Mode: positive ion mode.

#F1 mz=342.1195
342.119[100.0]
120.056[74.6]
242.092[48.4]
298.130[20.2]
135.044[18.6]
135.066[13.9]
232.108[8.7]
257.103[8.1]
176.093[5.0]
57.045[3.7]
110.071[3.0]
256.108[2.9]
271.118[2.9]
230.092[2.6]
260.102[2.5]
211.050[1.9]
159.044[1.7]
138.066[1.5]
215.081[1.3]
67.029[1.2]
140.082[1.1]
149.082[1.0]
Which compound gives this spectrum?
Tentatively CNC1=NC(=Nc2nc(Cc3ccc4c(c3)OCO4)cn2C)C(=O)O1 (C16H15N5O4, [M+H]+). Likely class: Carboxylic acids and derivatives. RT 1.4 min.
Annotated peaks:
57.045 C2H5N2+
110.071 C5H8N3+
120.056 C6H6N3+
135.044 C8H7O2+
135.066 C6H7N4+
176.093 C8H10N5+
232.108 C12H14N3O2+
242.092 C13H12N3O2+
257.103 C13H13N4O2+ loss of C3H3NO2
298.130 C15H16N5O2+ loss of CO2
342.119 precursor
Structure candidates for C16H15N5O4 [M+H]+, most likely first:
CNC1=NC(=Nc2nc(Cc3ccc4c(c3)OCO4)cn2C)C(=O)O1 0.54
clathridine A, CN1C(=O)N=C(Nc2nc(Cc3ccc4c(c3)OCO4)cn2C)C1=O 0.11
other 0.35

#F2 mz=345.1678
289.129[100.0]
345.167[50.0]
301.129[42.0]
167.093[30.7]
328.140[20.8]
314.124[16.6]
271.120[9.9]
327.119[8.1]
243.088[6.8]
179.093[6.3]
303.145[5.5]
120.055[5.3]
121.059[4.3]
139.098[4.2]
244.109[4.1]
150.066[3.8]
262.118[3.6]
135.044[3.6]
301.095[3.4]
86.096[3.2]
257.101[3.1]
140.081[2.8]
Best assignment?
Low-mass fragments fit 167.093 C7H11N4O+, 120.055 C6H6N3+. Candidate ion formulas, none certain: C16H21N6O3+ (90% of fragment height). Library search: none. RT 1.4 min.

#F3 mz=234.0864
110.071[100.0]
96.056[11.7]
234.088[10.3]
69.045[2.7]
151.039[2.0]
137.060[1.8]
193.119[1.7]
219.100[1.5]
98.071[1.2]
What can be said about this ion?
Low-mass fragments fit 110.071 C5H8N3+, 96.056 C4H6N3+. Commonly read as 110.071 (histidine immonium), though other structures fit. No formula scored well. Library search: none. RT 1.4 min.

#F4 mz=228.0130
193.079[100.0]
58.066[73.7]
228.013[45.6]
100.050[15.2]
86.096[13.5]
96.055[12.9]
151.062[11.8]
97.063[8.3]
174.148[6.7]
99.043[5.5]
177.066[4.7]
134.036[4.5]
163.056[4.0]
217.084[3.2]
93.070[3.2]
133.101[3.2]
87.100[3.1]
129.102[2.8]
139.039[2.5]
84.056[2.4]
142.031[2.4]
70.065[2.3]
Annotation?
No formula scored well. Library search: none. RT 1.4 min.

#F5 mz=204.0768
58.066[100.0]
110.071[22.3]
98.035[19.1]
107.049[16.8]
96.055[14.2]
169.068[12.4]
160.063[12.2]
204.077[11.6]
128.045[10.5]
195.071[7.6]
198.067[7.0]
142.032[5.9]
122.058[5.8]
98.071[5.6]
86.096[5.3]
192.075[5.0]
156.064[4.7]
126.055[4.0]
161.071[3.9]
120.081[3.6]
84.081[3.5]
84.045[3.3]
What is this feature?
Candidate ion formulas, none certain: C10H10N3O2+ (68% of fragment height). If right, neutral C10H9N3O2, [M+H]+. Under C10H10N3O2+: main product ions: 128.045 C4H6N3O2+, 126.055 C6H8NO2+, 107.049 C7H7O+, 98.035 C3H4N3O+, 96.055 C4H6N3+. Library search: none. RT 1.4 min.

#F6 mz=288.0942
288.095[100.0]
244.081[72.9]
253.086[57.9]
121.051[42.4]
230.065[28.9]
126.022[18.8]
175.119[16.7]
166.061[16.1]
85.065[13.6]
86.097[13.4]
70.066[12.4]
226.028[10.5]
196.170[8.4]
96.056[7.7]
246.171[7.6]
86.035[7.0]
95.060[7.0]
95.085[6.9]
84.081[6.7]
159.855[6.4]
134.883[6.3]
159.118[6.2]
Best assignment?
Low-mass fragments fit 121.051 C5H5N4+, 96.056 C4H6N3+, 95.085 C7H11+, 95.060 C5H7N2+, 86.097 C5H12N+, 85.065 C5H9O+, 84.081 C5H10N+, 70.066 C4H8N+. Commonly read as 86.097 (leucine or isoleucine immonium), 70.066 (proline immonium), though other structures fit. No formula scored well. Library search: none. RT 1.5 min.

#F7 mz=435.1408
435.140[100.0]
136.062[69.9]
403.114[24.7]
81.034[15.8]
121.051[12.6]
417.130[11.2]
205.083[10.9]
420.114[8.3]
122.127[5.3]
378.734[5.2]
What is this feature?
Losses from the precursor: H2O to 417.130, CH4O to 403.114. Low-mass fragments fit 136.062 C5H6N5+, 121.051 C5H5N4+, 81.034 C5H5O+. Commonly read as 136.062 (protonated adenine), though other structures fit. Candidate ion formulas, none certain: C21H19N6O5+ (79% of fragment height). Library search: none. RT 1.5 min.

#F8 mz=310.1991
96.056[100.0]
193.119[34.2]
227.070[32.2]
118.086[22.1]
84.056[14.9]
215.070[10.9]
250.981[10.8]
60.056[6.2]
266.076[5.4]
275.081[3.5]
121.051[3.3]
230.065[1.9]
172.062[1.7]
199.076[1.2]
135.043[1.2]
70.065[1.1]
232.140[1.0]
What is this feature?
Low-mass fragments fit 118.086 C5H12NO2+, 96.056 C4H6N3+, 84.056 C3H6N3+. No formula scored well. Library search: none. RT 1.5 min.

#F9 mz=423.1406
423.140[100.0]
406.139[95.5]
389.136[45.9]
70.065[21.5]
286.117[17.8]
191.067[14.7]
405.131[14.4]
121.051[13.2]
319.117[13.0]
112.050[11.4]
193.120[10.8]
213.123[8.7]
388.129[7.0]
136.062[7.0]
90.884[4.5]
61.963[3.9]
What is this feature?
Low-mass fragments fit 136.062 C5H6N5+, 121.051 C5H5N4+, 112.050 C4H6N3O+, 70.065 C4H8N+. Commonly read as 70.065 (proline immonium), though other structures fit. Candidate ion formulas, none certain: C20H19N6O5+ (87% of fragment height). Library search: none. RT 1.5 min.

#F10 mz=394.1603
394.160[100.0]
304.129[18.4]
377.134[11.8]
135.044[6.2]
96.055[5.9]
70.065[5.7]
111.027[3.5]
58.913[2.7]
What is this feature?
Losses from the precursor: NH3 to 377.134. Candidate ion formulas, none certain: C18H24N3O7+ (81% of fragment height). Under C18H24N3O7+: peaks explained: 377.134 C18H21N2O7+, 304.129 C15H18N3O4+, 135.044 C8H7O2+, 96.055 C4H6N3+, 70.065 C4H8N+. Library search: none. RT 1.5 min.

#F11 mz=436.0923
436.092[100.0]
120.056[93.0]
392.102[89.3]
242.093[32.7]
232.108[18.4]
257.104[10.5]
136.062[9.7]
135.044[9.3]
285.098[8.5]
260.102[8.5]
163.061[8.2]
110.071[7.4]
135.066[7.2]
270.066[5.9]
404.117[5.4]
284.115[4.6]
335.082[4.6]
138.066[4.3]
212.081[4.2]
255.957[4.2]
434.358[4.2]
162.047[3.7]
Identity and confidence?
Losses from the precursor: CO2 to 392.102. Low-mass fragments fit 136.062 C5H6N5+, 135.066 C6H7N4+, 120.056 C6H6N3+, 110.071 C5H8N3+. Candidate ion formulas, none certain: C17H18N5O7S+ (91% of fragment height). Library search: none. RT 1.5 min.

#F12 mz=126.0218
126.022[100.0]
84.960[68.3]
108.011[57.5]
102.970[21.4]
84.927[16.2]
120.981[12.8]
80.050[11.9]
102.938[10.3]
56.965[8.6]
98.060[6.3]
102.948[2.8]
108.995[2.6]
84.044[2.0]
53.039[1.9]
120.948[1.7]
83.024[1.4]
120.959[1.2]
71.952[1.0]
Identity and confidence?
The ion is C2H8NO3S+. RT 1.5 min.

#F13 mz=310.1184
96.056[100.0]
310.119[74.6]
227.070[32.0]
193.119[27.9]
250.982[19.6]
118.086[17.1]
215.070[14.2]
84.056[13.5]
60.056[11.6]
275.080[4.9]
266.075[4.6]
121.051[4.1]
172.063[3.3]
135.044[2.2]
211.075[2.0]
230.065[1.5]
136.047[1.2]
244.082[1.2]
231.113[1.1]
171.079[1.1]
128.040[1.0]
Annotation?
Candidate ion formulas, none certain: C17H16N3O3+ (65% of fragment height). If right, neutral C17H15N3O3, [M+H]+. Under C17H16N3O3+: main product ions: 227.070 C14H11O3+, 215.070 C13H11O3+, 96.056 C4H6N3+, 84.056 C3H6N3+. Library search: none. RT 1.5 min.

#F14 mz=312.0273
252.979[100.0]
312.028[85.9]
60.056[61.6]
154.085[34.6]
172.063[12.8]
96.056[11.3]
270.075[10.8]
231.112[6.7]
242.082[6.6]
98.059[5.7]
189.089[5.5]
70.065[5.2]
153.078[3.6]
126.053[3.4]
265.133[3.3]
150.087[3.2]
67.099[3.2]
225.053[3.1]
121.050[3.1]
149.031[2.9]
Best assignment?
Low-mass fragments fit 96.056 C4H6N3+, 70.065 C4H8N+. No formula scored well. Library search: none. RT 1.5 min.

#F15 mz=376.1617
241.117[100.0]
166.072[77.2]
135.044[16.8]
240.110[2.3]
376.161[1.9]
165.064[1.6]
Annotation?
Candidate ion formulas, none certain: C17H22N5O5+ (100% of fragment height). If right, neutral C17H21N5O5, [M+H]+. Under C17H22N5O5+: fragments: 166.072 C6H8N5O+, 135.044 C8H7O2+. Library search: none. RT 1.6 min.

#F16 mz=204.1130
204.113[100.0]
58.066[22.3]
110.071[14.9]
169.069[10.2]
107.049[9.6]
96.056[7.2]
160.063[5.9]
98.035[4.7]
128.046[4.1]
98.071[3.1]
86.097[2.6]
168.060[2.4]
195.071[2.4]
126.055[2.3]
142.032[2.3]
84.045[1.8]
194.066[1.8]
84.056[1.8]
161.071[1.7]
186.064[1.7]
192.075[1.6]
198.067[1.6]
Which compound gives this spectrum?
Best ion formula, uncertain: C11H14N3O+. RT 1.6 min.
Annotated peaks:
58.066 C3H8N+
84.045 C4H6NO+
84.056 C3H6N3+
96.056 C4H6N3+
98.035 C3H4N3O+
98.071 C4H8N3+
107.049 C7H7O+ loss of C4H7N3
110.071 C5H8N3+ loss of C6H6O
160.063 C9H8N2O+•
161.071 C9H9N2O+ loss of C2H5N
204.113 precursor

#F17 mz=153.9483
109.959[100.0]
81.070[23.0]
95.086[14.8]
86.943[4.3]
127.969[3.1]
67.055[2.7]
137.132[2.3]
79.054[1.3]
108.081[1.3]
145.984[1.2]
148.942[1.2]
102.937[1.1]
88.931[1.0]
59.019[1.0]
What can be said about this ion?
Reads as inorganic or metal-containing ion. RT 1.6 min.

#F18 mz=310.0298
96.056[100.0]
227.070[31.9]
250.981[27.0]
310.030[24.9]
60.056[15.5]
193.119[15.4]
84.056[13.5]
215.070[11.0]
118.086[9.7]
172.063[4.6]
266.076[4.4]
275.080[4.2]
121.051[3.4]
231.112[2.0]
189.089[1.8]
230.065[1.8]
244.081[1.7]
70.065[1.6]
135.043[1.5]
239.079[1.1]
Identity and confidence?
C11H13BrN5O+; most likely C11H12BrN5O as [M+H]+. No structure assigned. This scan alone may not settle the call. RT 1.6 min.
Annotated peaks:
84.056 C3H6N3+
96.056 C4H6N3+
250.981 C10H8BrN2O+ loss of CH5N3
310.030 precursor
Structure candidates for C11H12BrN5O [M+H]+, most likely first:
Monobromoisophakellin, NC1=NC23CCCN2C(=O)c2[nH]cc(Br)c2C3N1 0.24
monobromophakellin, NC1=NC23CCCN2C(=O)c2cc(Br)cn2C3N1 0.04
other 0.72

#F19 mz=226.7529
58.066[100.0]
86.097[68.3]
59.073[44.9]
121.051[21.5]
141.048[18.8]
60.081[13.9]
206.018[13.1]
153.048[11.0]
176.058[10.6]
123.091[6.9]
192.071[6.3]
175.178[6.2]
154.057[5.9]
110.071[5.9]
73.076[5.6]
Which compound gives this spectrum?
No formula scored well. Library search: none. RT 1.6 min.

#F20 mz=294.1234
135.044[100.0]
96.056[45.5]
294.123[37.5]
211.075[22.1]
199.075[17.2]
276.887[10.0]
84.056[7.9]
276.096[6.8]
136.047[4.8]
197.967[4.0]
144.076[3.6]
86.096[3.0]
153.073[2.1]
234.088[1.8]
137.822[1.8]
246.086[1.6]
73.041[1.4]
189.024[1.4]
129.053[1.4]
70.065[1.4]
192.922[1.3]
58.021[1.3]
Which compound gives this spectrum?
Candidate ion formulas, none certain: C17H16N3O2+ (65% of fragment height). If right, neutral C17H15N3O2, [M+H]+. Under C17H16N3O2+: fragments: 211.075 C14H11O2+, 199.075 C13H11O2+, 135.044 C8H7O2+, 96.056 C4H6N3+, 84.056 C3H6N3+. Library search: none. RT 1.6 min.

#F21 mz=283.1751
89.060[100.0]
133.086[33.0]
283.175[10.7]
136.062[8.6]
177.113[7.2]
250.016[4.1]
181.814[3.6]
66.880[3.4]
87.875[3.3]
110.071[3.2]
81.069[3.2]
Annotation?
Likely Hexaethylene glycol, OCCOCCOCCOCCOCCOCCO or a close isomer (C12H26O7, [M+H]+). Likely class: Organooxygen compounds. RT 1.6 min.
Annotated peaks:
89.060 C4H9O2+
133.086 C6H13O3+
177.113 C8H17O4+
283.175 precursor
Structure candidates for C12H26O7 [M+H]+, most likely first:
Hexaethylene glycol, OCCOCCOCCOCCOCCOCCO 0.41
other 0.59

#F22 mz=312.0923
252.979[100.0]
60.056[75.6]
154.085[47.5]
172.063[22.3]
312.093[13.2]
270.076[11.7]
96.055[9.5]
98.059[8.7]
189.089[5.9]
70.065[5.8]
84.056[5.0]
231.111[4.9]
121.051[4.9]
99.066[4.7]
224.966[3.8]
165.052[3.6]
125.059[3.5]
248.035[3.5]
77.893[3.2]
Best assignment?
Low-mass fragments fit 96.055 C4H6N3+, 84.056 C3H6N3+, 70.065 C4H8N+. No formula scored well. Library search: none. RT 1.6 min.

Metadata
Source given for the study: environmental samples
Acquired on: Q Exactive
Method: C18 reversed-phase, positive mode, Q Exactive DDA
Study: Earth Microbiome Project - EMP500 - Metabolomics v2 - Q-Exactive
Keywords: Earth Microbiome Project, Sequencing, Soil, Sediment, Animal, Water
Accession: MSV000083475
